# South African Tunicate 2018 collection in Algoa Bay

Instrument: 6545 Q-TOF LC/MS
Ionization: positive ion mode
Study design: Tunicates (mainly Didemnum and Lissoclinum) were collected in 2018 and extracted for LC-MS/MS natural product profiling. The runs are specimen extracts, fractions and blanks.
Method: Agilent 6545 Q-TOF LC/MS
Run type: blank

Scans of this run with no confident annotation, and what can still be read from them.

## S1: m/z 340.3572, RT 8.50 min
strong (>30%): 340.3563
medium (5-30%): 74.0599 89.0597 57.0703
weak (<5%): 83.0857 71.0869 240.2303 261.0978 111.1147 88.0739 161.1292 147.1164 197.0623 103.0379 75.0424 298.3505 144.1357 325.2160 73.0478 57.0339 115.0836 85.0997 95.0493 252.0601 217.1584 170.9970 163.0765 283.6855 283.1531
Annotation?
Ion C22H46NO+, likely [M+H]+ of C22H45NO; structure open.

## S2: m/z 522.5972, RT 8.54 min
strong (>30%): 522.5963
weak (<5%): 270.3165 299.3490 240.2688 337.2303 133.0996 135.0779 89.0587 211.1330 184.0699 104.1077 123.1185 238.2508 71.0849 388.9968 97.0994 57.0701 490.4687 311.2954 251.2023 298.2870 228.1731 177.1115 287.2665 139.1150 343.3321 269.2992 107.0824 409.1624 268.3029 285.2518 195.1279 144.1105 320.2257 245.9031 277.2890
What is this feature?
Fragments with one fitting formula: 104.1077 C5H14NO+, 71.0849 C5H11+, 57.0701 C4H9+. Often a marker: 104.1077 (choline); isomers are possible.

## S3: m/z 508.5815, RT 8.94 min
strong (>30%): 57.0698 [C4H9+]
medium (5-30%): 136.0389 71.0858 [C5H11+] 55.0539 [C4H7+] 67.0545 69.0708 [C5H9+] 132.0798 58.0701 81.0707 214.1579 201.1527
weak (<5%): 173.1148 284.2333 398.3751 188.1407 128.0621 77.0069 338.2783 85.0991 117.0570 102.0907 272.2337 228.1748 174.1280 111.0795 121.1016 72.0890 83.0859 172.0715 191.1824 73.0287 158.0974 256.2983 438.4078 354.3137 308.0195
Best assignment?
Best ion formula, uncertain: C35H74N+. Likely class: Organonitrogen compounds. Estimated probability 0.85.

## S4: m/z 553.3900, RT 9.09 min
strong (>30%): 57.0690 [C4H9+] 311.2922 313.1808 [C15H30NaO3S+] 83.0858 [C6H11+]
medium (5-30%): 89.0594 283.2609 283.2771 312.1695 125.1337 123.1150 314.1842 71.0853 [C5H11+] 55.0560 93.0706 [C7H9+] 268.9940 535.5064 413.3928 135.1147 270.2404 282.0541 67.0145 [C2H4NaO+] 223.0632 [C8H15O5S+] 141.1281 [C9H17O+] 163.1490 [C12H19+] 132.1030 72.0445 143.0825 73.0475 282.3125 81.0699 [C6H9+] 384.2422 74.0497 147.0873 133.1109 110.0660 304.2972
Annotation?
Best ion formula, uncertain: C30H58NaO5S+. A better scan would help confirm this. Estimated probability 0.69.
Structure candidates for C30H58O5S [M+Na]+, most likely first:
  Didodecyl 3,3'-sulphinylbispropionate, CCCCCCCCCCCCOC(=O)CC[S+]([O-])CCC(=O)OCCCCCCCCCCCC: 24%
  none of these: 76%

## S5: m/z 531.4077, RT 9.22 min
strong (>30%): 57.0699 [C4H9+] 105.0005 [C3H5O2S+]
medium (5-30%): 71.0861 [C5H11+] 73.0283 [C3H5O2+] 55.0539 [C4H7+] 55.0180 [C3H3O+] 58.9953 [C2H3S+] 77.0059 [C2H5OS+] 121.0650 [C8H9O+] 137.0940 81.0691 [C6H9+] 69.0701 [C5H9+] 161.0974 280.2042 79.0538 [C6H7+] 56.0579 89.0051 [C3H5OS+] 62.9909 67.0547 [C5H7+] 87.0441 [C4H7O2+] 58.0737 284.8513 86.9916 91.0534 [C7H7+] 85.0998 179.0015 [C5H7O5S+] 308.2332 296.3282
weak (<5%): 93.0684 148.1092 306.2183 83.0857 [C6H11+] 348.2698 72.0888 187.1105 214.1585
Identity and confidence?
Ion C30H59O5S+, likely [M+H]+ of C30H58O5S; structure open. Likely class: Carboxylic acids and derivatives. Estimated probability 0.73.
Structure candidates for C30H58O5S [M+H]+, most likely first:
  Didodecyl 3,3'-sulphinylbispropionate, CCCCCCCCCCCCOC(=O)CC[S+]([O-])CCC(=O)OCCCCCCCCCCCC: 13%
  none of these: 87%

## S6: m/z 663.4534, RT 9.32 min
strong (>30%): 495.2648 [C30H40O4P+ (loss of C12H24)] 439.2025 [C26H32O4P+] 496.2682
medium (5-30%): 383.1408 [C22H24O4P+] 440.2061 57.0698 [C4H9+ (piece *C(C)(C)C)] 59.0492 [C3H7O+] 551.3291 [C34H48O4P+ (loss of C8H16)] 327.0779 [C18H16O4P+] 497.2749 384.1436 251.0468 [C12H12O4P+]
weak (<5%): 89.0592 552.3321 117.0892 83.0856 91.0524 307.1107 328.0790 115.1114 136.0626 73.0640 498.2699 99.0800 311.2925 608.3878 219.2134 80.0609 69.0702 173.1509 351.2137 58.0728 147.1138 552.2923 150.0121 115.0731
Which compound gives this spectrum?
[M+H]+ of C42H63O4P, probably Tris(2,4-di-tert-butylphenyl)phosphate, CC(C)(C)c1ccc(OP(=O)(Oc2ccc(C(C)(C)C)cc2C(C)(C)C)Oc2ccc(C(C)(C)C)cc2C(C)(C)C)c(C(C)(C)C)c1. Likely class: Organic phosphoric acids and derivatives. Estimated probability 0.80.
Structure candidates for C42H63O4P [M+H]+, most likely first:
  Tris(2,4-di-tert-butylphenyl)phosphate, CC(C)(C)c1ccc(OP(=O)(Oc2ccc(C(C)(C)C)cc2C(C)(C)C)Oc2ccc(C(C)(C)C)cc2C(C)(C)C)c(C(C)(C)C)c1: 80%
  none of these: 20%

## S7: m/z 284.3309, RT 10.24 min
strong (>30%): 284.3293 [C19H42N+ (precursor)]
medium (5-30%): 57.0696 [C4H9+] 71.0864 [C5H11+] 203.1414 60.0802 [C3H10N+] 114.9097
weak (<5%): 230.1287 163.1203 118.0851
Best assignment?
The ion is C19H42N+. Likely class: Organonitrogen compounds. A better scan would help confirm this. Estimated probability 0.97.

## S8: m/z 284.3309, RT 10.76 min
strong (>30%): 60.0807 [C3H10N+] 57.0705 [C4H9+]
medium (5-30%): 169.1274
Identity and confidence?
The ion is C19H42N+. Likely class: Organonitrogen compounds. Estimated probability 1.00.

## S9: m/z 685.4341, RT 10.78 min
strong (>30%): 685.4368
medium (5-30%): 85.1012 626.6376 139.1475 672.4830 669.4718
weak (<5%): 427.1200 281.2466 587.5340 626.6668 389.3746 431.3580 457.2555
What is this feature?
The ion is C42H63NaO4P+. This ion alone may not settle the call.

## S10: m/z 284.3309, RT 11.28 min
strong (>30%): 284.3315 [C19H42N+ (precursor)]
medium (5-30%): 60.0804 [C3H10N+] 69.0692 [C5H9+]
Identity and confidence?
The ion is C19H42N+. Likely class: Organonitrogen compounds. A better scan would help confirm this. Estimated probability 0.98.

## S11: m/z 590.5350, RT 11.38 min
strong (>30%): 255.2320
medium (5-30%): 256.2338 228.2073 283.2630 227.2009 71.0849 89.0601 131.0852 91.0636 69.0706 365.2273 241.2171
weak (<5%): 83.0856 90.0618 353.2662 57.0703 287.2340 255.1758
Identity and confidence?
Tentative formulas, best first: C34H72NO6+ 0.82. If right, neutral C34H68O6, [M+NH4]+. If C34H72NO6+: assigned ions: 283.2630 C18H35O2+, 255.2320 C16H31O2+, 241.2171 C15H29O2+, 227.2009 C14H27O2+, 131.0852 C10H11+, 83.0856 C6H11+, 71.0849 C5H11+, 69.0706 C5H9+.

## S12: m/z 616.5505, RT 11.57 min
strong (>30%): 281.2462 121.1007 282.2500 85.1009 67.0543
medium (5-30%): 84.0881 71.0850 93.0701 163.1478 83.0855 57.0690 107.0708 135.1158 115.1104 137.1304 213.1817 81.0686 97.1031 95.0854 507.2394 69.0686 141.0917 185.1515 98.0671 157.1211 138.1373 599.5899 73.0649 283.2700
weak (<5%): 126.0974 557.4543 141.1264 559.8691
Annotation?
Fragments with one fitting formula: 163.1478 C12H19+, 141.0917 C8H13O2+, 121.1007 C9H13+, 107.0708 C4H11O3+, 95.0854 C7H11+, 93.0701 C7H9+, 85.1009 C6H13+, 83.0855 C6H11+, 73.0649 C4H9O+, 71.0850 C5H11+, 67.0543 C5H7+, 57.0690 C4H9+.

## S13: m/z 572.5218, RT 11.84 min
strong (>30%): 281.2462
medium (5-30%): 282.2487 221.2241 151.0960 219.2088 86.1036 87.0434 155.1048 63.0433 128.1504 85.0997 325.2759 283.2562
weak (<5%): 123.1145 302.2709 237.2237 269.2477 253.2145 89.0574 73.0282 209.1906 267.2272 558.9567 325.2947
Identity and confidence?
Fragments with one fitting formula: 87.0434 C4H7O2+, 63.0433 C2H7O2+. Tentative formulas, best first: C34H70NO5+ 0.15.

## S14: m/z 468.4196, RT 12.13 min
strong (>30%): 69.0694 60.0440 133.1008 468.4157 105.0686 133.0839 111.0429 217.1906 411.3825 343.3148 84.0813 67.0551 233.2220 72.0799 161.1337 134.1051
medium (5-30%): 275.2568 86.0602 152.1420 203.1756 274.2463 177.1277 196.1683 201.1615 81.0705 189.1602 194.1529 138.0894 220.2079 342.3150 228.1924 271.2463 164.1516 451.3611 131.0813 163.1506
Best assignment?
Fragments with one fitting formula: 133.1008 C10H13+, 131.0813 C5H11N2O2+, 86.0602 C4H8NO+, 84.0813 C5H10N+, 81.0705 C6H9+, 72.0799 C4H10N+, 69.0694 C5H9+, 60.0440 C2H6NO+. Often a marker: 84.0813 (lysine or pipecolate immonium); isomers are possible. Tentative formulas, best first: C32H54NO+ 0.42.

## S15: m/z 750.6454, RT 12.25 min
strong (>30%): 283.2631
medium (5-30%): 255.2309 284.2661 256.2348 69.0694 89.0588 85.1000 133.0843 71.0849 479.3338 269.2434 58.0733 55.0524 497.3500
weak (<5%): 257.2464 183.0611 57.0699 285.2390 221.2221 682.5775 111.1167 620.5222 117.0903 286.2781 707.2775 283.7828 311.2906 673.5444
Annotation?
Fragments with one fitting formula: 89.0588 C4H9O2+, 71.0849 C5H11+, 69.0694 C5H9+.
